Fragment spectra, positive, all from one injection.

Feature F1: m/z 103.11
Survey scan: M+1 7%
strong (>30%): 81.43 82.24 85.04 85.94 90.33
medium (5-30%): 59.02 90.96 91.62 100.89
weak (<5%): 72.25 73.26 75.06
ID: Best ion formula, uncertain: C6H15O+. This spectrum alone may not be enough to confirm it. It comes off at 260 s. Collision energy 35.

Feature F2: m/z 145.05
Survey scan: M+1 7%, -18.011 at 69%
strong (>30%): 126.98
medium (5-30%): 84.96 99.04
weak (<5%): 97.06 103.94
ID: Best ion formula, uncertain: C6H9O4+. This spectrum alone may not be enough to confirm it. It comes off at 260 s. Collision energy 35.

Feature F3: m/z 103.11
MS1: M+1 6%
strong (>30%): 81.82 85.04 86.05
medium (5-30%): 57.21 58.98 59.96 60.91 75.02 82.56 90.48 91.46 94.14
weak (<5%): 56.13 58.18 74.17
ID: Best ion formula, uncertain: C6H15O+. This spectrum alone may not be enough to confirm it. It comes off at 266 s. Collision energy 35.

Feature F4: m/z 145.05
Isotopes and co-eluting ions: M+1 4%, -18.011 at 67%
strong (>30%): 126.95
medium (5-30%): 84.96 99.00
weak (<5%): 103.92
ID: Best ion formula, uncertain: C6H9O4+. This spectrum alone may not be enough to confirm it. It comes off at 271 s. Collision energy 35.

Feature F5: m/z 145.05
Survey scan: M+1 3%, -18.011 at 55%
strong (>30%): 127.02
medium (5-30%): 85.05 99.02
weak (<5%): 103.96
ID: Best ion formula, uncertain: C6H9O4+. This spectrum alone may not be enough to confirm it. It comes off at 265 s. Collision energy 35.

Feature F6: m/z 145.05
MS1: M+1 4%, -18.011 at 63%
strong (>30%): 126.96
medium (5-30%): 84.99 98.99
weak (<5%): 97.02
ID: Best ion formula, uncertain: C6H9O4+. This spectrum alone may not be enough to confirm it. It comes off at 261 s. Collision energy 35.

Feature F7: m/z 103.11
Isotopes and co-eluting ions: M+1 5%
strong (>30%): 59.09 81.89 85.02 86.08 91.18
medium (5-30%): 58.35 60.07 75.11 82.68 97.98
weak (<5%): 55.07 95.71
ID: Best ion formula, uncertain: C6H15O+. This spectrum alone may not be enough to confirm it. It comes off at 262 s. Collision energy 35.

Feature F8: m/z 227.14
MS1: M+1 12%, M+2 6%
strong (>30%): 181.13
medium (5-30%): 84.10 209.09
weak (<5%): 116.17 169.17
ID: Best ion formula, uncertain: C11H19N2O3+. This spectrum alone may not be enough to confirm it. It comes off at 265 s. Collision energy 35.

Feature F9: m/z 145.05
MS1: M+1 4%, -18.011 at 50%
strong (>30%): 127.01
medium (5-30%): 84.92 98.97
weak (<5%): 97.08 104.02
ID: Best ion formula, uncertain: C6H9O4+. This spectrum alone may not be enough to confirm it. It comes off at 263 s. Collision energy 35.

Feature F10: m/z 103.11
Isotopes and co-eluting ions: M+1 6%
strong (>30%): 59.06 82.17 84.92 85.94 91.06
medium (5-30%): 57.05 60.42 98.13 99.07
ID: Best ion formula, uncertain: C6H15O+. This spectrum alone may not be enough to confirm it. It comes off at 268 s. Collision energy 35.

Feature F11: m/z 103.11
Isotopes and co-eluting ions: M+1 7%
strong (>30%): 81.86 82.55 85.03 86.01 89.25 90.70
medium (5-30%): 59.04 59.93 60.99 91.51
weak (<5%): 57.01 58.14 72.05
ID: Best ion formula, uncertain: C6H15O+. This spectrum alone may not be enough to confirm it. It comes off at 270 s. Collision energy 35.

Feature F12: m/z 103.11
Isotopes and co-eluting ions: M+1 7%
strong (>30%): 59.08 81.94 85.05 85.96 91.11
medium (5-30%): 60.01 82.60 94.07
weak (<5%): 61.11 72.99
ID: Best ion formula, uncertain: C6H15O+. This spectrum alone may not be enough to confirm it. It comes off at 272 s. Collision energy 35.

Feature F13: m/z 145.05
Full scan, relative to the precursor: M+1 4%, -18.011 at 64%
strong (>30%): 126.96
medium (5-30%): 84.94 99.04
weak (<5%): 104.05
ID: Best ion formula, uncertain: C6H9O4+. This spectrum alone may not be enough to confirm it. It comes off at 273 s. Collision energy 35.

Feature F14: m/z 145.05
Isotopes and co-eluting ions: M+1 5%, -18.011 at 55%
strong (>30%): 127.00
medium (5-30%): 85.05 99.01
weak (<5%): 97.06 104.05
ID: Best ion formula, uncertain: C6H9O4+. This spectrum alone may not be enough to confirm it. It comes off at 269 s. Collision energy 35.

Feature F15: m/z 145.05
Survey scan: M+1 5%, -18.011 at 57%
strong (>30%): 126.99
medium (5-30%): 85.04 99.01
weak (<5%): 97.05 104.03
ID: Best ion formula, uncertain: C6H9O4+. This spectrum alone may not be enough to confirm it. It comes off at 267 s. Collision energy 35.

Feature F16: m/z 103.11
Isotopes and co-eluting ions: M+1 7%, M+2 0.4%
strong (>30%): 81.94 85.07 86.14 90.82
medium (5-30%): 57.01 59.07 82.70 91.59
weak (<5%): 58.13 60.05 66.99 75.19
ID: Best ion formula, uncertain: C6H15O+. This spectrum alone may not be enough to confirm it. It comes off at 264 s. Collision energy 35.

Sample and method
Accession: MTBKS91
